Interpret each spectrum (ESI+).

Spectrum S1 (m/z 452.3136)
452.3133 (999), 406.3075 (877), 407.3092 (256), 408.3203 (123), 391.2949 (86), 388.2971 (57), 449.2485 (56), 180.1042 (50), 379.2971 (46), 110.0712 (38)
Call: C24H42N3O5+; most likely C24H41N3O5 as [M+H]+. No structure assigned. RT 283 s.
Structure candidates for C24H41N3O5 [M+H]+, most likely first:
- O=C(O)CCCCCCCCCCCCCCCCC(=O)NC(Cc1cnc[nH]1)C(=O)O (in silico): 0.17
- other: 0.83
Peak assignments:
- 110.0712 C5H8N3+
- 180.1042 C10H14NO2+
- 379.2971 C22H39N2O3+ loss of C2H3NO2
- 388.2971 C23H38N3O2+ loss of CH2O2 + H2O
- 406.3075 C23H40N3O3+ loss of CH2O2
- 452.3133 C24H42N3O5+ precursor

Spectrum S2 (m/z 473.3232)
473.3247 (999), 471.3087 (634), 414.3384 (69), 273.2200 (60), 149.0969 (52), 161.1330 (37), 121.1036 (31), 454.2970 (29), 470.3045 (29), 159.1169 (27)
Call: Tentative formulas, best first: C24H45N2O7+ (74% of fragment height). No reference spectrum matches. RT 300 s.

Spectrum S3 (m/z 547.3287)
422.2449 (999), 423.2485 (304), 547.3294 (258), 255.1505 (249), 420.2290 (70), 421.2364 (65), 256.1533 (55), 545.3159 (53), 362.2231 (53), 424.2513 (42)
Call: C32H43N4O4+; most likely C32H42N4O4 as [M+H]+. No structure assigned. Likely class: Tetrapyrroles and derivatives. RT 308 s.
Peak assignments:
- 255.1505 C16H19N2O+
- 420.2290 C25H30N3O3+
- 422.2449 C25H32N3O3+
- 547.3294 C32H43N4O4+ precursor

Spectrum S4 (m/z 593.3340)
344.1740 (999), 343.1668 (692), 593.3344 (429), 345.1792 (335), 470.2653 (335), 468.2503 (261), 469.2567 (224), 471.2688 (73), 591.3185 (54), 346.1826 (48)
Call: C33H45N4O6+; most likely C33H44N4O6 as [M+H]+. No structure assigned. RT 243 s.
Structure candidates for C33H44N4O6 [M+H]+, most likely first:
- CCC1=C(C)C(=O)NC1CC1=NC(=Cc2[nH]c(CC3NC(=O)C(CC)C3C)c(C)c2CCC(=O)O)C(CCC(=O)O)=C1C (in silico): 0.12
- CCC=C(C)C(Cc1[nH]c(C=C2N=C(CC3NC(=O)C(C)=C3CC)C(C)=C2CCC(=O)O)c(CCC(=O)O)c1C)NC=O: 0.04
- other: 0.84
Peak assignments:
- 343.1668 C19H23N2O4+
- 468.2503 C26H34N3O5+
- 470.2653 C26H36N3O5+
- 593.3344 C33H45N4O6+ precursor

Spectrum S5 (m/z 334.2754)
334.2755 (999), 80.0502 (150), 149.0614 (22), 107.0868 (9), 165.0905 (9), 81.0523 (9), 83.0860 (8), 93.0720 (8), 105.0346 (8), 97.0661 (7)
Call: Tentatively 16-pyridin-1-ium-1-ylhexadecanoic acid, O=C(O)CCCCCCCCCCCCCCC[n+]1ccccc1 or a related isomer (C21H36NO2, [M]+). RT 312 s.
Structure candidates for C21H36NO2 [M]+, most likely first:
- 16-pyridin-1-ium-1-ylhexadecanoic acid, O=C(O)CCCCCCCCCCCCCCC[n+]1ccccc1: 0.70
- other: 0.30
Peak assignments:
- 80.0502 C5H6N+
- 83.0860 C6H11+
- 97.0661 C6H9O+
- 105.0346 C7H5O+
- 107.0868 C8H11+
- 149.0614 C9H9O2+
- 334.2755 C21H36NO2+ precursor

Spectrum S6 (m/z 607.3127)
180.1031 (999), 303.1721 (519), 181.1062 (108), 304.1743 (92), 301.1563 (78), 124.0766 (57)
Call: C33H43N4O7+; most likely C33H42N4O7 as [M+H]+. No structure assigned. Likely class: Tetrapyrroles and derivatives. RT 261 s.
Peak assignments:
- 124.0766 C7H10NO+
- 180.1031 C10H14NO2+
- 301.1563 C17H21N2O3+
- 303.1721 C17H23N2O3+

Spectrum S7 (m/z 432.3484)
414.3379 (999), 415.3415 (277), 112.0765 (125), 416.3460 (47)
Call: Tentatively CC1CNC2C(C)C3C(CC4C5CCC6CC(O)CCC6(C)C5CCC43C)OC2(O)C1 or a related isomer (C27H45NO3, [M+H]+). RT 266 s.
Structure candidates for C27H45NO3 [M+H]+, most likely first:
- CC1CNC2C(C)C3C(CC4C5CCC6CC(O)CCC6(C)C5CCC43C)OC2(O)C1: 0.35
- CC1CNC2(CC1O)OC1CC3C4CCC5CC(O)CCC5(C)C4CCC3(C)C1C2C: 0.06
- Peimine, CC1CCC2N(C1)CC1C3CC4C(CC(O)C5CC(O)CCC54C)C3CCC1C2(C)O: 0.03
- other: 0.56
Peak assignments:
- 112.0765 C6H10NO+
- 414.3379 C27H44NO2+ loss of H2O

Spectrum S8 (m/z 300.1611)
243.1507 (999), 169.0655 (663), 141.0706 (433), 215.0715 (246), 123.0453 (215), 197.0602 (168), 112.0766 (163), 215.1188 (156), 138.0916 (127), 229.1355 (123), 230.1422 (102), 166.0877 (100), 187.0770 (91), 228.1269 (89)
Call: Ion formula probably C18H22NO3+. RT 285 s.
Peak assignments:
- 112.0766 C6H10NO+
- 123.0453 C7H7O2+
- 138.0916 C8H12NO+
- 141.0706 C11H9+
- 166.0877 C9H12NO2+
- 169.0655 C12H9O+
- 187.0770 C12H11O2+
- 197.0602 C13H9O2+
- 215.0715 C13H11O3+ loss of C5H11N

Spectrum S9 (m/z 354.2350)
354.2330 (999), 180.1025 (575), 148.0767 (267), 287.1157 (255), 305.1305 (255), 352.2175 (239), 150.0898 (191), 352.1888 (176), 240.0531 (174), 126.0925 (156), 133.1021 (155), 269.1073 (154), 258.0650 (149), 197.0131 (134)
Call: Small ions: 133.1021 C10H13+. No confident formula. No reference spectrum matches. RT 281 s.

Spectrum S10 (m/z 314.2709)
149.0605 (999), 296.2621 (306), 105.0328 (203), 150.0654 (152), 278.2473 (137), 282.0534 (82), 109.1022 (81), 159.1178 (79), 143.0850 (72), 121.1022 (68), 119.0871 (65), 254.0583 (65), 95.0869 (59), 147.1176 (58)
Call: Composition C18H36NO3+; not identified further. RT 293 s.

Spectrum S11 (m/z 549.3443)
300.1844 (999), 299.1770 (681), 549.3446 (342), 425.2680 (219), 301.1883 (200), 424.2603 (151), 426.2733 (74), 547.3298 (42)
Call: C32H45N4O4+; most likely C32H44N4O4 as [M+H]+. No structure assigned. Likely class: Tetrapyrroles and derivatives. This scan alone may not settle the call. RT 272 s.
Peak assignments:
- 299.1770 C18H23N2O2+
- 300.1844 C18H24N2O2+•
- 424.2603 C25H34N3O3+
- 425.2680 C25H35N3O3+•
- 549.3446 C32H45N4O4+ precursor

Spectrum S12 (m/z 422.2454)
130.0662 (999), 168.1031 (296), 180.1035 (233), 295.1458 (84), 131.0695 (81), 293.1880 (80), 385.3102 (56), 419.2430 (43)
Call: C25H32N3O3+; most likely C25H31N3O3 as [M+H]+. No structure assigned. RT 304 s.
Peak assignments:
- 130.0662 C9H8N+
- 168.1031 C9H14NO2+
- 180.1035 C10H14NO2+
- 293.1880 C16H25N2O3+
- 295.1458 C18H19N2O2+

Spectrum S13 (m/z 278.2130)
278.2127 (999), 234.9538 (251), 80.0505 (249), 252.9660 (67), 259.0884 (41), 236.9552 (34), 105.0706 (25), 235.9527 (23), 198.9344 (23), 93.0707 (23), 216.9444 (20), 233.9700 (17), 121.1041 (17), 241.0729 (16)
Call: Ion formula probably C17H28NO2+. RT 238 s.

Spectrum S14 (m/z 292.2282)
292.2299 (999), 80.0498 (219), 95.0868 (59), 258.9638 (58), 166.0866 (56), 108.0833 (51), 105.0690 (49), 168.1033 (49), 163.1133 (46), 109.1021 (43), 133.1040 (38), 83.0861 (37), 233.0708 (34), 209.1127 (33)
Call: Composition C18H30NO2+; not identified further. RT 260 s.

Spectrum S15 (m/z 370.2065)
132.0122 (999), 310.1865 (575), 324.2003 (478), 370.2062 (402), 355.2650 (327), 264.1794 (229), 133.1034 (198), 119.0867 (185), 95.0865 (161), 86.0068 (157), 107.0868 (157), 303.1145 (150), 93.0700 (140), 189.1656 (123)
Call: Ion formula probably C19H32NO4S+. RT 312 s.
Peak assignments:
- 86.0068 C3H4NS+
- 93.0700 C7H9+
- 95.0865 C7H11+
- 107.0868 C8H11+
- 119.0867 C9H11+
- 132.0122 C4H6NO2S+
- 133.1034 C10H13+
- 189.1656 C14H21+
- 264.1794 C16H26NS+
- 310.1865 C17H28NO2S+ loss of C2H4O2
- 324.2003 C18H30NO2S+ loss of CH2O2
- 370.2062 C19H32NO4S+ precursor

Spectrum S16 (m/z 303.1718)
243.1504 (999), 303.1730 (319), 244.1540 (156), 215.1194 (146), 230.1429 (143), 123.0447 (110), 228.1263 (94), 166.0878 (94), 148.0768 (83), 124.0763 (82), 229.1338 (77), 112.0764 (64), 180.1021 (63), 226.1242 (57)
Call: Tentatively CCC1=C(C)C(=O)NC1=Cc1[nH]c(C)c(CCC(=O)O)c1C or a related isomer (C17H22N2O3, [M+H]+). Likely class: Tetrapyrroles and derivatives. RT 286 s.
Structure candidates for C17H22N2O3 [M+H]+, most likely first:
- CCC1=C(C)C(=O)NC1=Cc1[nH]c(C)c(CCC(=O)O)c1C: 0.20
- CCC1=C(CC)C(=Cc2[nH]cc(CCC(=O)O)c2C)NC1=O: 0.04
- CCC1=C(C)C(=O)NC1=Cc1cc(C)c(CCCC(=O)O)[nH]1: 0.03
- other: 0.73
Peak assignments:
- 112.0764 C6H10NO+
- 123.0447 C7H7O2+
- 124.0763 C7H10NO+
- 148.0768 C9H10NO+
- 166.0878 C9H12NO2+
- 180.1021 C10H14NO2+
- 215.1194 C13H15N2O+ loss of C4H8O2
- 226.1242 C15H16NO+ loss of C2H7NO2
- 229.1338 C14H17N2O+ loss of C3H6O2
- 230.1429 C14H18N2O+•
- 243.1504 C15H19N2O+ loss of C2H4O2
- 303.1730 C17H23N2O3+ precursor

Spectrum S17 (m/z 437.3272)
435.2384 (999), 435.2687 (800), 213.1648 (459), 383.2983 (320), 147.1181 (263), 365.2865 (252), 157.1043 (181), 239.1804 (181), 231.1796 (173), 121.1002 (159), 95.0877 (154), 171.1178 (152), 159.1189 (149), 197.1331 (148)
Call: Ion formula probably C26H45O5+. RT 289 s.

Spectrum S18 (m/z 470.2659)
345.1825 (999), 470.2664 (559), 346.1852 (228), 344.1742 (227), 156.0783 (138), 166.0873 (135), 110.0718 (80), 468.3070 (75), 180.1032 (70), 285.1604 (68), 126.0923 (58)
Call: Tentative formulas, best first: C26H36N3O5+ (90% of fragment height). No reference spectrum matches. RT 233 s.

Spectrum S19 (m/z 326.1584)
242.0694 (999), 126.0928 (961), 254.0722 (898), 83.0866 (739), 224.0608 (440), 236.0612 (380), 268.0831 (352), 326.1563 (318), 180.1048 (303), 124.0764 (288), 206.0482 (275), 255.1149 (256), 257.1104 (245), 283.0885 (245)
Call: Small ions: 83.0866 C6H11+. No confident formula. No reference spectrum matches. RT 246 s.

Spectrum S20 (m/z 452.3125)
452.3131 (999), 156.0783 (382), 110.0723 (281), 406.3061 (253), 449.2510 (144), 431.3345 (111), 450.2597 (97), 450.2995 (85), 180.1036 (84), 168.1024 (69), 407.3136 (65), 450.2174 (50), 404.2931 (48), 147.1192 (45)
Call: Ion formula probably C24H42N3O5+. RT 263 s.

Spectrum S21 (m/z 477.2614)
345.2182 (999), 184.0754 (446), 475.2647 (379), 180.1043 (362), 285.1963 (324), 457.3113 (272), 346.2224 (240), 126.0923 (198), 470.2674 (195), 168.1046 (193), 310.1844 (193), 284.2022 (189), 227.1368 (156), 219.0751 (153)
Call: Losses from the precursor: C5H8O4 to 345.2182. No confident formula. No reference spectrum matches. RT 271 s.

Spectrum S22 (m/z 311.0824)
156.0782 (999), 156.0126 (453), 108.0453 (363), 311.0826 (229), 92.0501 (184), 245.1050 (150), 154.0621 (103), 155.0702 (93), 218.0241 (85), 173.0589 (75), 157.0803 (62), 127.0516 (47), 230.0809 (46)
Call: [M+H]+ of C12H14N4O4S, probably Sulfadimethoxine, COc1cc(NS(=O)(=O)c2ccc(N)cc2)nc(OC)n1. Likely class: Benzene and substituted derivatives. RT 229 s.
Structure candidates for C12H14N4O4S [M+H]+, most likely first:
- Sulfadimethoxine, COc1cc(NS(=O)(=O)c2ccc(N)cc2)nc(OC)n1: 0.79
- sulphamoprine, COc1cc(OC)nc(NS(=O)(=O)c2ccc(N)cc2)n1: 0.09
- Sulfadoxine, COc1ncnc(NS(=O)(=O)c2ccc(N)cc2)c1OC: 0.05
- other: 0.07
Peak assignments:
- 92.0501 C6H6N+ (*c1ccc(N)cc1)
- 108.0453 C6H6NO+
- 127.0516 C5H7N2O2+
- 154.0621 C6H8N3O2+ (*Nc1cc(OC)nc(OC)n1)
- 156.0126 C6H6NO2S+ (*S(=O)(=O)c1ccc(N)cc1)
- 156.0782 C6H10N3O2+ (*Nc1cc(OC)nc(OC)n1)
- 218.0241 C6H8N3O4S+ (*S(=O)(=O)Nc1cc(OC)nc(OC)n1)
- 245.1050 C12H13N4O2+ loss of H2O2S
- 311.0826 C12H15N4O4S+ precursor

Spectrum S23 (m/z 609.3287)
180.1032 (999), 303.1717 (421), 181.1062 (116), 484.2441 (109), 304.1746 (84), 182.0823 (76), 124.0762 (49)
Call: C33H45N4O7+; most likely C33H44N4O7 as [M+H]+. No structure assigned. Likely class: Tetrapyrroles and derivatives. RT 269 s.
Structure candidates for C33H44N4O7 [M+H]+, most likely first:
- CCC1=C(C)C(Cc2[nH]c(Cc3[nH]c(CC4NC(=O)C(C)=C4CCO)c(C)c3CCC(=O)O)c(CCC(=O)O)c2C)NC1=O: 0.30
- CC=C1C(=O)NC(Cc2[nH]c(Cc3[nH]c(=CC4NC(=O)C(C)C4CC)c(=CO)c3CCC(=O)O)c(CCC(=O)O)c2C)C1C: 0.04
- CCC1C(=O)NC(Cc2[nH]c(Cc3[nH]c(C=C4NC(=O)C(C)C4CC)c(C)c3CCC(=O)O)c(CCC(=O)O)c2C)C1=CO: 0.04
- other: 0.62
Peak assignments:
- 124.0762 C7H10NO+
- 180.1032 C10H14NO2+
- 182.0823 C9H12NO3+
- 303.1717 C17H23N2O3+
- 484.2441 C26H34N3O6+

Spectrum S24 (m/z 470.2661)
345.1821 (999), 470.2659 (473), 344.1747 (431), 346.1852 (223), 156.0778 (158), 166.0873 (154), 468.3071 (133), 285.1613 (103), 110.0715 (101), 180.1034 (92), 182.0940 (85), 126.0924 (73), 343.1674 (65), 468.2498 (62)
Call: Tentative formulas, best first: C26H36N3O5+ (92% of fragment height). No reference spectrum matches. RT 232 s.

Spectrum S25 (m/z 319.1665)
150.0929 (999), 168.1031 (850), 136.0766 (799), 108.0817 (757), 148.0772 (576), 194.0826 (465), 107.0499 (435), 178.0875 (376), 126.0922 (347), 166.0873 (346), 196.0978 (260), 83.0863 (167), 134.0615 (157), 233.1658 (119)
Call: Ion formula probably C17H23N2O4+. RT 234 s.
Peak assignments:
- 83.0863 C6H11+
- 107.0499 C7H7O+
- 108.0817 C7H10N+
- 126.0922 C7H12NO+
- 134.0615 C8H8NO+
- 136.0766 C8H10NO+
- 148.0772 C9H10NO+
- 150.0929 C9H12NO+
- 166.0873 C9H12NO2+
- 168.1031 C9H14NO2+
- 178.0875 C10H12NO2+
- 194.0826 C10H12NO3+
- 196.0978 C10H14NO3+
- 233.1658 C14H21N2O+ loss of C3H2O3

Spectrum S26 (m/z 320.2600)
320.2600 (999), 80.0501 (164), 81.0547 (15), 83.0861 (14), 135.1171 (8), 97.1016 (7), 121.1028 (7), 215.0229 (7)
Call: C20H34NO2+; most likely C20H34NO2 as [M]+. No structure assigned. RT 295 s.
Structure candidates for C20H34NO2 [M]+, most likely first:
- 15-pyridin-1-ium-1-ylpentadecanoic acid, O=C(O)CCCCCCCCCCCCCC[n+]1ccccc1: 0.45
- other: 0.55
Peak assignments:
- 80.0501 C5H6N+
- 83.0861 C6H11+
- 97.1016 C7H13+
- 121.1028 C9H13+
- 135.1171 C10H15+
- 320.2600 C20H34NO2+ precursor

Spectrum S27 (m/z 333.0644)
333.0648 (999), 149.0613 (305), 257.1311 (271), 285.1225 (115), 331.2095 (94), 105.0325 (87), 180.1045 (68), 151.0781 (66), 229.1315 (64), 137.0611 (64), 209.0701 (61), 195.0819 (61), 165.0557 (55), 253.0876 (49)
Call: Ion formula probably C12H14N4NaO4S+. This scan alone may not settle the call. RT 229 s.

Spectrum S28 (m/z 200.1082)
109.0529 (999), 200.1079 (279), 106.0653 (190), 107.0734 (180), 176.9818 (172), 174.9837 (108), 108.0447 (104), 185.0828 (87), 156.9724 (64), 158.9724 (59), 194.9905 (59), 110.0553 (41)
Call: C13H14NO+; most likely C13H13NO as [M+H]+. No structure assigned. Likely class: Benzene and substituted derivatives. This scan alone may not settle the call. RT 305 s.
Peak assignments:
- 106.0653 C7H8N+ loss of C6H6O
- 107.0734 C7H9N+•
- 108.0447 C6H6NO+ loss of C7H8
- 109.0529 C6H7NO+•
- 200.1079 C13H14NO+ precursor

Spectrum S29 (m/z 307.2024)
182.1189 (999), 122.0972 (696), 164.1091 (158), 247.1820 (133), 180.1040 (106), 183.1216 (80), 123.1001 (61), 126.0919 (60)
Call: Ion formula probably C17H27N2O3+. RT 261 s.
Peak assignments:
- 122.0972 C8H12N+
- 126.0919 C7H12NO+
- 164.1091 C10H14NO+
- 180.1040 C10H14NO2+
- 182.1189 C10H16NO2+
- 247.1820 C15H23N2O+ loss of C2H4O2

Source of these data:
Organism or sample type: Homo sapiens
MS platform: impact
Preparation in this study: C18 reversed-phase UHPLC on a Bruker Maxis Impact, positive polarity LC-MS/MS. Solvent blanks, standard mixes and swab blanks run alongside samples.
Material: Stool
Method: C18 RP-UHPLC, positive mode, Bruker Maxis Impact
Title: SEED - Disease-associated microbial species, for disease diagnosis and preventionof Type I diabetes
